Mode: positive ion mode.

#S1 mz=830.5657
strong (>30%): 146.982 [C2H5NaO4P+] 647.501
medium (5-30%): 184.073 339.289 [C21H39O3+] 625.519
weak (<5%): 95.085 [C7H11+] 489.237 [C25H39NaO6P+]
Result: C46H82NNaO8P+; most likely C46H82NO8P as [M+Na]+. No structure assigned. Likely class: Glycerophospholipids. Eluted at 3207 s.

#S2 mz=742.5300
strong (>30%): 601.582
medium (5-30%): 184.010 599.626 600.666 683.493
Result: Probably PE 36:4, C41H74NO8P, as [M+H]+. What was isolated is the M+2 isotope of that ion. Eluted at 3221 s.

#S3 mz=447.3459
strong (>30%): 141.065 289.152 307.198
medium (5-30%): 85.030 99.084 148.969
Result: Ion formula probably C28H47O4+. A better scan would help confirm this. Some main peaks are unassigned, so the spectrum may be mixed. Eluted at 3234 s.

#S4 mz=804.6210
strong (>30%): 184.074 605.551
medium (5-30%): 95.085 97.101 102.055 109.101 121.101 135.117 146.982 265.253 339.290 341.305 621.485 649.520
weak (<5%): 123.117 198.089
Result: Fragments with one fitting formula: 135.117 C10H15+, 121.101 C9H13+, 109.101 C8H13+, 102.055 C4H8NO2+, 97.101 C7H13+, 95.085 C7H11+. Eluted at 3237 s.

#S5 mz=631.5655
strong (>30%): 95.085 [C7H11+] 109.101 [C8H13+] 341.305 [C21H41O3+] 631.566 [C41H75O4+ (precursor)]
medium (5-30%): 93.070 [C7H9+] 97.065 [C6H9O+] 97.101 [C7H13+] 107.086 [C8H11+] 111.117 [C8H15+] 119.086 [C9H11+] 121.101 [C9H13+] 123.117 [C9H15+] 133.101 [C10H13+] 135.117 [C10H15+] 137.133 [C10H17+] 147.117 [C11H15+] 161.133 [C12H17+] 175.148 [C13H19+] 267.268 [C18H35O+] 273.258 [C20H33+] 395.316 [C24H43O4+]
weak (<5%): 105.070 [C8H9+] 125.133 [C9H17+] 149.133 [C11H17+] 151.148 [C11H19+] 191.180 [C14H23+] 291.269 [C20H35O+]
Result: C41H75O4+; most likely C41H76O5 as [M+H-H2O]+. No structure assigned. Eluted at 3240 s.

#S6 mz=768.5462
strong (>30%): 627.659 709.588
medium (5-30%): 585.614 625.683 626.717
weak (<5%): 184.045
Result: Ion formula probably C43H77NO8P+. What was isolated is the M+2 isotope of that ion. Eluted at 3251 s.

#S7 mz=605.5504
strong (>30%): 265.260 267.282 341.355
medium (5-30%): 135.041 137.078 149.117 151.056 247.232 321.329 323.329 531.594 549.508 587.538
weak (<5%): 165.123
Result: The ion is C39H73O4+. A better scan would help confirm this. Eluted at 3251 s.

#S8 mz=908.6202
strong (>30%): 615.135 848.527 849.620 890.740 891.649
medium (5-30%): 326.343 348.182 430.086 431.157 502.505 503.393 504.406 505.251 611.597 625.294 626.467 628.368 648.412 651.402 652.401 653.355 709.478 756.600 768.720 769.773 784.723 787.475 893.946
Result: Ion formula probably C47H91NO13P+. Another ion of the same compound would help confirm this. Eluted at 3254 s.

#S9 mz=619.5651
strong (>30%): 95.085 [C7H11+] 97.101 [C7H13+] 109.101 [C8H13+] 121.101 [C9H13+] 135.117 [C10H15+]
medium (5-30%): 93.070 [C7H9+] 107.085 [C8H11+] 111.117 [C8H15+] 123.117 [C9H15+] 137.132 [C10H17+] 149.133 [C11H17+] 151.148 [C11H19+] 261.258 [C19H33+] 279.268 [C19H35O+] 619.566 [C40H75O4+ (precursor)]
weak (<5%): 163.148 [C12H19+] 165.164 [C12H21+] 267.269 [C18H35O+]
Result: C40H75O4+; most likely C40H76O5 as [M+H-H2O]+. No structure assigned. Eluted at 3257 s.

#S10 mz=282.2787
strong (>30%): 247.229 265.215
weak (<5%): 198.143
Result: Ion formula probably C18H36NO+. Some main peaks are unassigned, so the spectrum may be mixed. Eluted at 3261 s.

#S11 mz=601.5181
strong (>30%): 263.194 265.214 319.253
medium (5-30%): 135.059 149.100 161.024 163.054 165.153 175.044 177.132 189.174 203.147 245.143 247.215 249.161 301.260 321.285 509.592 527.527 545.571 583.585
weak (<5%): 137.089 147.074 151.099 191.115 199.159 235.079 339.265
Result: Ion formula probably C39H69O4+. Eluted at 3263 s.

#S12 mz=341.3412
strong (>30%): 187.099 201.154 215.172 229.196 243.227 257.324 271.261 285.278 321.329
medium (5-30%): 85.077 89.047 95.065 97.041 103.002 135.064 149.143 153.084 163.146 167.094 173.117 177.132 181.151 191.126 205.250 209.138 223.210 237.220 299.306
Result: Ion formula probably C22H45O2+. Some main peaks are unassigned, so the spectrum may be mixed. Eluted at 3265 s.

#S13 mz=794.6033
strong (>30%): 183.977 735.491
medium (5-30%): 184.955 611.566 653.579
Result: The ion is C46H85NO7P+. A better scan would help confirm this. Eluted at 3267 s.

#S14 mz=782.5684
strong (>30%): 184.000 [C3H7NO6P+] 722.583
medium (5-30%): 598.559 [C40H72NO2+] 602.642 627.622 723.594
weak (<5%): 626.593
Result: Probably PC 36:4, C44H80NO8P, as [M+H]+. Eluted at 3268 s.

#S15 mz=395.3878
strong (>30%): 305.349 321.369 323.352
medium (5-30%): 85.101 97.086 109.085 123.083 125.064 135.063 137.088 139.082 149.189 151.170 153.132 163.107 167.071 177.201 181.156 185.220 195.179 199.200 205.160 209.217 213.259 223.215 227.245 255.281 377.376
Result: Ion formula probably C26H51O2+. Eluted at 3271 s.

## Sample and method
Organism or sample type: Homo sapiens
Mass spectrometer: LTQ Orbitrap Velos
Study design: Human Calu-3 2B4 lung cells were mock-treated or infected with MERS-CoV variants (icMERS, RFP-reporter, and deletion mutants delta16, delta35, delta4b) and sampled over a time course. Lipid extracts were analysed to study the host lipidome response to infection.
Method: lipidomics, positive mode
Time: 12 hours
Treatment: icMERS-CoV infection
Material: Calu-3 2B4 cells
Study: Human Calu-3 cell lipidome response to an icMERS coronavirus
